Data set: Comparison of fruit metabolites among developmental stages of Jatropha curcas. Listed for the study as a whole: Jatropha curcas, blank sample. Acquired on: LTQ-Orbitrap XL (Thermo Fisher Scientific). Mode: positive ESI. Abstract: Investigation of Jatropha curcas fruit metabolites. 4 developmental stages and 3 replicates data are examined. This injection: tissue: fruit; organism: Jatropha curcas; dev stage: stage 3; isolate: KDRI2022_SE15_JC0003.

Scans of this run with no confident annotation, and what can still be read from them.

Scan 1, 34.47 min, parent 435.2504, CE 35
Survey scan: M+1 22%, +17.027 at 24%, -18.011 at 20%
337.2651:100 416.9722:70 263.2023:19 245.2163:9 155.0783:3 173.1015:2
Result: Ion formula probably C21H40O7P+. This scan alone may not settle the call. Some main peaks are unassigned, so the spectrum may be mixed.

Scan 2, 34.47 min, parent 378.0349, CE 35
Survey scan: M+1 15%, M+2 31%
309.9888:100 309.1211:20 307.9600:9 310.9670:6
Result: Reads as inorganic or metal-containing ion. This scan alone may not settle the call. (p = 0.78)

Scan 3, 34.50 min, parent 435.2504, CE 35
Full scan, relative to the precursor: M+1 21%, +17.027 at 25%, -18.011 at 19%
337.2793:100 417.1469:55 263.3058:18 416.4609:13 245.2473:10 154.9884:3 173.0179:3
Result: Ion formula probably C21H40O7P+. Some main peaks are unassigned, so the spectrum may be mixed.

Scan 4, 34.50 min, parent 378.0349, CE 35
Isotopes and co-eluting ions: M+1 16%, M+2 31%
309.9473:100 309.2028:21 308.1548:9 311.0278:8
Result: Reads as inorganic or metal-containing ion. (p = 0.80)

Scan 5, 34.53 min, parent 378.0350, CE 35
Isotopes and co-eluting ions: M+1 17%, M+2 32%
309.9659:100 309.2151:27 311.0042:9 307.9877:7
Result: Reads as inorganic or metal-containing ion. This scan alone may not settle the call. (p = 0.78)

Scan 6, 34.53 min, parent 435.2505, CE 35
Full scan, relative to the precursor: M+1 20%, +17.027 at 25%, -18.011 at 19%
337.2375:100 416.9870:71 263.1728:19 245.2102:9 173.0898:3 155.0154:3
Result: A weak lead: LPA 18:2, C21H39O7P, [M+H]+. This scan alone may not settle the call. (p = 0.68).
Annotated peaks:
m/z 245.2102 C14H29O3+
m/z 337.2375 C20H33O4+ (loss of CH7O3P)

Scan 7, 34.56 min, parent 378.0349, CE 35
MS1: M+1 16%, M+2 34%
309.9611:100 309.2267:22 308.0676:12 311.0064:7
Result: Reads as inorganic or metal-containing ion. (p = 0.80)

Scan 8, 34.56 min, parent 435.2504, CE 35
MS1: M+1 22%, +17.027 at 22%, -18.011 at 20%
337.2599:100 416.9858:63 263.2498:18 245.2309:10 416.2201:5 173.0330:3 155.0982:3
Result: Ion formula probably C21H40O7P+. This scan alone may not settle the call.

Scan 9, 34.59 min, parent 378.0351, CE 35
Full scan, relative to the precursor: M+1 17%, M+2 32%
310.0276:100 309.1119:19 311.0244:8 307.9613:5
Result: Reads as inorganic or metal-containing ion. This scan alone may not settle the call. (p = 0.78)

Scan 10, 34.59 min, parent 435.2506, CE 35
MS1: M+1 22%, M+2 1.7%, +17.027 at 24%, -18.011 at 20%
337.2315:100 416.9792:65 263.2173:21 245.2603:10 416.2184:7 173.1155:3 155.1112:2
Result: Probably LPA 18:2, C21H39O7P, as [M+H]+. This scan alone may not settle the call. (p = 0.71)

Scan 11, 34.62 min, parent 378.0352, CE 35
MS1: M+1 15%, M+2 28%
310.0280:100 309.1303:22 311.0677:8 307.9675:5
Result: Reads as inorganic or metal-containing ion. This scan alone may not settle the call. (p = 0.78)

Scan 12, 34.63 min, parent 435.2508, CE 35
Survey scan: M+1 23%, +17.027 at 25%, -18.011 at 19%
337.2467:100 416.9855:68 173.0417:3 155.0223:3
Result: Ion formula probably C21H40O7P+. This scan alone may not settle the call. Some main peaks are unassigned, so the spectrum may be mixed.

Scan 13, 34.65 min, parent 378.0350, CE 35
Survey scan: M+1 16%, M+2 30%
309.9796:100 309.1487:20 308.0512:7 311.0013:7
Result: Reads as inorganic or metal-containing ion. This scan alone may not settle the call. (p = 0.78)

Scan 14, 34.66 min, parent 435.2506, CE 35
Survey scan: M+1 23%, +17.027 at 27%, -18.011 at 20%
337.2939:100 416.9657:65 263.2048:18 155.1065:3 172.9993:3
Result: Ion formula probably C21H40O7P+. This scan alone may not settle the call. Some main peaks are unassigned, so the spectrum may be mixed.

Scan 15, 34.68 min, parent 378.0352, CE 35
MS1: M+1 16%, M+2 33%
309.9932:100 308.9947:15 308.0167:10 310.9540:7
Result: Reads as inorganic or metal-containing ion. This scan alone may not settle the call. (p = 0.78)

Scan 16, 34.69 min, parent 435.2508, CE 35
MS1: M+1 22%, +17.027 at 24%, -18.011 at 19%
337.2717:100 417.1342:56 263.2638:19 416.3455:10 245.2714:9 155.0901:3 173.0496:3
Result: A weak lead: LPA 18:2, C21H39O7P, [M+H]+. (p = 0.55).
Annotated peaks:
m/z 337.2717 C21H37O3+ (loss of H3PO4)

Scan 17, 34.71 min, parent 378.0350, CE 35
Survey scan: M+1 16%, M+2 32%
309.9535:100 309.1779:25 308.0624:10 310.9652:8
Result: Reads as inorganic or metal-containing ion. (p = 0.65)

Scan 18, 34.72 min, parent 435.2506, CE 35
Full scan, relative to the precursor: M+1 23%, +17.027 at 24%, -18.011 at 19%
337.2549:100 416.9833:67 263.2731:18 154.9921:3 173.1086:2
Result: Ion formula probably C21H40O7P+. This scan alone may not settle the call. Some main peaks are unassigned, so the spectrum may be mixed.

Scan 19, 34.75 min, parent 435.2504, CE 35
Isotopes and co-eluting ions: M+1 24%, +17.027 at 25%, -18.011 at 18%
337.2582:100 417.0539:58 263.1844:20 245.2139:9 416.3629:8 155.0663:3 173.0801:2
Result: Ion formula probably C21H40O7P+. This scan alone may not settle the call.

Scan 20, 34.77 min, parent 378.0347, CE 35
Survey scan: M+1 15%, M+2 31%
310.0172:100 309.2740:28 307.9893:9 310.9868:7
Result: Reads as inorganic or metal-containing ion. This scan alone may not settle the call. (p = 0.78)

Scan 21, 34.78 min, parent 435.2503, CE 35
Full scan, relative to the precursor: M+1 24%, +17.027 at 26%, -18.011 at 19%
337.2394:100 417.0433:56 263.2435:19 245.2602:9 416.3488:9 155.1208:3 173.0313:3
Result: Probably LPA 18:2, C21H39O7P, as [M+H]+. This scan alone may not settle the call. (p = 0.71).
Annotated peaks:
m/z 337.2394 C20H33O4+ (loss of CH7O3P)

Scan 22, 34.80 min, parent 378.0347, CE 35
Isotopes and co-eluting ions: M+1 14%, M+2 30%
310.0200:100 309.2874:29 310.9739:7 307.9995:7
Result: Reads as inorganic or metal-containing ion. This scan alone may not settle the call. (p = 0.78)

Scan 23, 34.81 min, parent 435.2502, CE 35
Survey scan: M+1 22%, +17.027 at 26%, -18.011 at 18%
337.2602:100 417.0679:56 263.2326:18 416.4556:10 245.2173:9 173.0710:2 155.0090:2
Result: Ion formula probably C21H40O7P+. This scan alone may not settle the call.

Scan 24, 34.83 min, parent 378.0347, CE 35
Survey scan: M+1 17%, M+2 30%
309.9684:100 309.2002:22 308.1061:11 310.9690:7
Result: Reads as inorganic or metal-containing ion. (p = 0.80)

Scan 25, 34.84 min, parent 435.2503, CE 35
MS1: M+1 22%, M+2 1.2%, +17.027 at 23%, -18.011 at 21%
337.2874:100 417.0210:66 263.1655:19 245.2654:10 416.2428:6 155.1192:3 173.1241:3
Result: Ion formula probably C21H40O7P+. This scan alone may not settle the call. Some main peaks are unassigned, so the spectrum may be mixed.

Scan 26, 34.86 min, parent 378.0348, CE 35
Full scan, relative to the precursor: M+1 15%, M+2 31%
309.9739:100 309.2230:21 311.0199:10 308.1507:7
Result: Reads as inorganic or metal-containing ion. This scan alone may not settle the call. (p = 0.78)

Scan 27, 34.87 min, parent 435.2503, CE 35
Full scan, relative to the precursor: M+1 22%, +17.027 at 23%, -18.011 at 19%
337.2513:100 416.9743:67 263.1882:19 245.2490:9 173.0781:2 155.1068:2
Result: Probably LPA 18:2, C21H39O7P, as [M+H]+. This scan alone may not settle the call. (p = 0.71).
Annotated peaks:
m/z 245.2490 C15H33O2+
m/z 337.2513 C17H38O4P+ (loss of C4H2O3)

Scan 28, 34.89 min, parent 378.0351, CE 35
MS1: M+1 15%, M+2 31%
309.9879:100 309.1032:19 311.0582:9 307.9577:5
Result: Reads as inorganic or metal-containing ion. (p = 0.65)

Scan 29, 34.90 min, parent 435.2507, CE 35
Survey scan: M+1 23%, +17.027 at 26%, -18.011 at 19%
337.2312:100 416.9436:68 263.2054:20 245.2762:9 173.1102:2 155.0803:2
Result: Probably LPA 18:2, C21H39O7P, as [M+H]+. This scan alone may not settle the call. (p = 0.71)

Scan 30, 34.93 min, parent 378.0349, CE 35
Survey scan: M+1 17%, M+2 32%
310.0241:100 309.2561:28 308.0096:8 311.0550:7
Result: Reads as inorganic or metal-containing ion. This scan alone may not settle the call. (p = 0.78)
